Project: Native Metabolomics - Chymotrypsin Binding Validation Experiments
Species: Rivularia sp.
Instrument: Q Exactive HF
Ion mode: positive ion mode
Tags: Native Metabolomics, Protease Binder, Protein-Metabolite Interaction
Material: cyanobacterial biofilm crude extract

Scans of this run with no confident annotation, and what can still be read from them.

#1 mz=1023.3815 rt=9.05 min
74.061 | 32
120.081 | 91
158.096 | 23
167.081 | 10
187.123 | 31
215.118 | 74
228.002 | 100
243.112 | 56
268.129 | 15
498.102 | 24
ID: By mass alone: 158.096 C11H12N+, 120.081 C8H10N+, 74.061 C3H8NO+. No confident formula. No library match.

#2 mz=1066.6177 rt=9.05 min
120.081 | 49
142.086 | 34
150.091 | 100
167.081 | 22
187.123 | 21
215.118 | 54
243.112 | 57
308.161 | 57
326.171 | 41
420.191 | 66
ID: By mass alone: 150.091 C9H12NO+, 142.086 C7H12NO2+, 120.081 C8H10N+. No confident formula. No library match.

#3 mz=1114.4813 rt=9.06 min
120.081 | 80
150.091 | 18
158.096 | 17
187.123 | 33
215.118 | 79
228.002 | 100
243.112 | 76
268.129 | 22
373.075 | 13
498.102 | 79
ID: By mass alone: 158.096 C11H12N+, 150.091 C9H12NO+, 120.081 C8H10N+. No confident formula. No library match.

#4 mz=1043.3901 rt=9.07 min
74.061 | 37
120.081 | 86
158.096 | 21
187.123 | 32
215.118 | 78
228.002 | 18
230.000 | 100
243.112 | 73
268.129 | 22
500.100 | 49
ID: By mass alone: 120.081 C8H10N+, 74.061 C3H8NO+. No confident formula. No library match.

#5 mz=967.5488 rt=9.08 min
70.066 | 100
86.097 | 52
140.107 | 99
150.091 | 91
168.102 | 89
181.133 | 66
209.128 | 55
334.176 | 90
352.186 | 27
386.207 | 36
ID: By mass alone: 150.091 C9H12NO+, 140.107 C8H14NO+, 86.097 C5H12N+, 70.066 C4H8N+. No confident formula. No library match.

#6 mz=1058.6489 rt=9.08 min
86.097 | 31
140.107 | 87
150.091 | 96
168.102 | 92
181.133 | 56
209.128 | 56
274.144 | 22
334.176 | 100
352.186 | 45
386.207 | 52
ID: By mass alone: 150.091 C9H12NO+, 140.107 C8H14NO+, 86.097 C5H12N+. No confident formula. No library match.

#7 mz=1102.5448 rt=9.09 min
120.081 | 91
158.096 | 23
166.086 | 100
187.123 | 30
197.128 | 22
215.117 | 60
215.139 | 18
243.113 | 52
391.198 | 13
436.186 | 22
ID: By mass alone: 158.096 C11H12N+, 120.081 C8H10N+. No confident formula. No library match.

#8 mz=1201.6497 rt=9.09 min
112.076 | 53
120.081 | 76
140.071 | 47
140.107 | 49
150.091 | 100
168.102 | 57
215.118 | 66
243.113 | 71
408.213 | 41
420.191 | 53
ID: Ion formula probably C61H89N10O15+.

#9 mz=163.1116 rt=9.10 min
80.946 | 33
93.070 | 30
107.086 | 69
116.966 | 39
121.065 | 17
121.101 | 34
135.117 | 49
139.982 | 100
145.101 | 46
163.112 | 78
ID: Neutral losses: H2O to 145.101, CO to 135.117, C2H2O to 121.101, C3H6 to 121.065. Peaks explained: 145.101 C11H13+, 135.117 C10H15+, 121.101 C9H13+, 107.086 C8H11+. Composition C11H15O+; not identified further.

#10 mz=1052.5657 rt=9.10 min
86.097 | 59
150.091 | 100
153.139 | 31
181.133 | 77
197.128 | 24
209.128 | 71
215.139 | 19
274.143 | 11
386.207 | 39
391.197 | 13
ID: By mass alone: 153.139 C9H17N2+, 150.091 C9H12NO+, 86.097 C5H12N+. No confident formula. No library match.

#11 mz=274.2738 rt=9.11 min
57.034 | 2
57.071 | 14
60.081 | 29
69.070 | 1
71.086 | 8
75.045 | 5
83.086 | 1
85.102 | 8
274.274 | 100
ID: [M]+ of C16H36NO2; a weak lead is (3-decoxy-2-hydroxypropyl)-trimethylazanium, CCCCCCCCCCOCC(O)C[N+](C)(C)C or something close to it.
Chance of each structure for C16H36NO2 [M]+: 0.54 (3-decoxy-2-hydroxypropyl)-trimethylazanium, CCCCCCCCCCOCC(O)C[N+](C)(C)C; 0.46 other

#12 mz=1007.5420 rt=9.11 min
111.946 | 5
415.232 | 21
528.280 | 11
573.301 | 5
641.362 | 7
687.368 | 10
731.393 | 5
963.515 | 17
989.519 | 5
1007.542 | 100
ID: No confident formula. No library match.

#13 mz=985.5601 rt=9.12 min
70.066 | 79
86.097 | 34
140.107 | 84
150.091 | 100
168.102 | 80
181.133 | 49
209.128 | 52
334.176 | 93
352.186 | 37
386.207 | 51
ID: By mass alone: 150.091 C9H12NO+, 140.107 C8H14NO+, 86.097 C5H12N+, 70.066 C4H8N+. No confident formula. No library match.

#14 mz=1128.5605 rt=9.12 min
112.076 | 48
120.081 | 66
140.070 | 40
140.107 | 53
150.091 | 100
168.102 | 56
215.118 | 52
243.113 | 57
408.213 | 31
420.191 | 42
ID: By mass alone: 150.091 C9H12NO+, 140.107 C8H14NO+, 140.070 C7H10NO2+, 120.081 C8H10N+, 112.076 C6H10NO+. No confident formula. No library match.

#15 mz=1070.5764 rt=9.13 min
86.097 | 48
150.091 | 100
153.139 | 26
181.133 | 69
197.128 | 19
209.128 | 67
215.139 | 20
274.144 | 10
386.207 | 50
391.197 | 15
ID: By mass alone: 153.139 C9H17N2+, 150.091 C9H12NO+, 86.097 C5H12N+. No confident formula. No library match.

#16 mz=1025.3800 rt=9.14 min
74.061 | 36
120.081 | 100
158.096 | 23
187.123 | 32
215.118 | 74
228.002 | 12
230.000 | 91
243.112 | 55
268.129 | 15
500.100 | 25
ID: By mass alone: 158.096 C11H12N+, 120.081 C8H10N+, 74.061 C3H8NO+. No confident formula. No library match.

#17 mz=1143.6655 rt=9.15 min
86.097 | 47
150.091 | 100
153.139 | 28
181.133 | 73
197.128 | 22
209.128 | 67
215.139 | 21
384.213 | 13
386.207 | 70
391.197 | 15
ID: By mass alone: 153.139 C9H17N2+, 150.091 C9H12NO+, 86.097 C5H12N+. No confident formula. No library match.

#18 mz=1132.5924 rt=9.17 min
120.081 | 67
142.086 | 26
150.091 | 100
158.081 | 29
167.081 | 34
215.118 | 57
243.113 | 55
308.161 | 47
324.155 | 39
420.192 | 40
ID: By mass alone: 167.081 C8H11N2O2+, 158.081 C7H12NO3+, 150.091 C9H12NO+, 142.086 C7H12NO2+, 120.081 C8H10N+. No confident formula. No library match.

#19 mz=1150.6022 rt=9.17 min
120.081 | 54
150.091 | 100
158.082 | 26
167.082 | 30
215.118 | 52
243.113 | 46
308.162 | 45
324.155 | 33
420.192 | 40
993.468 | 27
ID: By mass alone: 167.082 C8H11N2O2+, 158.082 C7H12NO3+, 150.091 C9H12NO+, 120.081 C8H10N+. No confident formula. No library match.

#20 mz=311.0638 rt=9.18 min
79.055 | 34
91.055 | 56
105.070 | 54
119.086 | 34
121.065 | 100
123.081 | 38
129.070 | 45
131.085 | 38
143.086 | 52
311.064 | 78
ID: By mass alone: 131.085 C10H11+, 129.070 C10H9+, 121.065 C8H9O+, 105.070 C8H9+, 91.055 C7H7+, 79.055 C6H7+. Ranked ion formulas (unconfirmed): C15H20BrO2+ 0.33; C16H14ClF2O2+ 0.32; C19H13ClFO+ 0.32. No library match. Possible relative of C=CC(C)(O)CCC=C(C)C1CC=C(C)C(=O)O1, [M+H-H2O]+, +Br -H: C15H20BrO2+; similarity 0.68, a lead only.

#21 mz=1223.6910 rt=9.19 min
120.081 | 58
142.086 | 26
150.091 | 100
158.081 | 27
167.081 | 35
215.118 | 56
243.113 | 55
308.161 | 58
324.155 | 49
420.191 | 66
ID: By mass alone: 167.081 C8H11N2O2+, 158.081 C7H12NO3+, 150.091 C9H12NO+, 142.086 C7H12NO2+, 120.081 C8H10N+. No confident formula. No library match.

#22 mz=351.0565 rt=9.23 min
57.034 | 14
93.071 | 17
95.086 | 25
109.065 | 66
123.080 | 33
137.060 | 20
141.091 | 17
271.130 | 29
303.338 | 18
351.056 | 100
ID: By mass alone: 109.065 C7H9O+, 95.086 C7H11+, 93.071 C7H9+. No confident formula. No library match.

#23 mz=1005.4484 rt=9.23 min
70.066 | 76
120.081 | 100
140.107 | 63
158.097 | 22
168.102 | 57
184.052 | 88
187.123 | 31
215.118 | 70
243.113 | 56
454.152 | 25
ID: By mass alone: 158.097 C11H12N+, 140.107 C8H14NO+, 120.081 C8H10N+, 70.066 C4H8N+. No confident formula. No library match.

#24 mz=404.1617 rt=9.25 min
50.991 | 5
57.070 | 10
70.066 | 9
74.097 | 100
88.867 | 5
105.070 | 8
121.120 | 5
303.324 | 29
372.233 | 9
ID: Ranked ion formulas (unconfirmed): C21H27NO5P+ 0.59. The first would be C21H26NO5P as [M+H]+. Assuming C21H27NO5P+: fragments: 105.070 C8H9+, 74.097 C4H12N+, 70.066 C4H8N+, 57.070 C4H9+. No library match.

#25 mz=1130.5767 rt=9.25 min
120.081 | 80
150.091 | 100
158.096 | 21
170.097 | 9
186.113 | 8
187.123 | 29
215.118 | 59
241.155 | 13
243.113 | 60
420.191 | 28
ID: By mass alone: 170.097 C12H12N+, 158.096 C11H12N+, 150.091 C9H12NO+, 120.081 C8H10N+. No confident formula. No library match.

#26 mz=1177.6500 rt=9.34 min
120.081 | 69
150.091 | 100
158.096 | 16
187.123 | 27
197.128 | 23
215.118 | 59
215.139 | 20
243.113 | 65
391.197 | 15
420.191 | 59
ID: By mass alone: 158.096 C11H12N+, 150.091 C9H12NO+, 120.081 C8H10N+. No confident formula. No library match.

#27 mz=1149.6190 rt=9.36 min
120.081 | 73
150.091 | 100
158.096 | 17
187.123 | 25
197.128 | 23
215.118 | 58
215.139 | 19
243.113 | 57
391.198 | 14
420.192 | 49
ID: By mass alone: 158.096 C11H12N+, 150.091 C9H12NO+, 120.081 C8H10N+. No confident formula. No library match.

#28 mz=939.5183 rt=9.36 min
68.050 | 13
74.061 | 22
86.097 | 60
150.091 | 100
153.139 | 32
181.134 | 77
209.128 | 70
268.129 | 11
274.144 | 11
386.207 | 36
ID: By mass alone: 153.139 C9H17N2+, 150.091 C9H12NO+, 86.097 C5H12N+, 74.061 C3H8NO+, 68.050 C4H6N+. No confident formula. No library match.

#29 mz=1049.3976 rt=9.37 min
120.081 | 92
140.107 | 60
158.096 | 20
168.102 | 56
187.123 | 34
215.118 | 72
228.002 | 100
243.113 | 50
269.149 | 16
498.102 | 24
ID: By mass alone: 158.096 C11H12N+, 140.107 C8H14NO+, 120.081 C8H10N+. No confident formula. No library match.

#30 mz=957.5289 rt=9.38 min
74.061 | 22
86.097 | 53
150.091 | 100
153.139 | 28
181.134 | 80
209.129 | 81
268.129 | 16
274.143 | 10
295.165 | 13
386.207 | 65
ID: By mass alone: 153.139 C9H17N2+, 150.091 C9H12NO+, 86.097 C5H12N+, 74.061 C3H8NO+. No confident formula. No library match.
